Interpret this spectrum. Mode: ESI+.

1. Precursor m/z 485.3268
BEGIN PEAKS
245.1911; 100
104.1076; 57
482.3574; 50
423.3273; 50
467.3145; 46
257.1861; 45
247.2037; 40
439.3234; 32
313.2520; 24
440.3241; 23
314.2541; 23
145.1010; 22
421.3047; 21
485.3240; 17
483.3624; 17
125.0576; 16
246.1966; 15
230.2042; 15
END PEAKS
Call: Tentative composition C30H45O5+. It comes off at 496 s.

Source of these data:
Sample origin: Homo sapiens
Mass spectrometer: maXis 4G
Preparation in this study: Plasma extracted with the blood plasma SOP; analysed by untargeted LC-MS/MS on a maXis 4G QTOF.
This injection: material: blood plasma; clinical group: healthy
Data set: Nobel twin study blood plasma
Keywords: blood, serum, twins, NAFLD, Cirrhosis
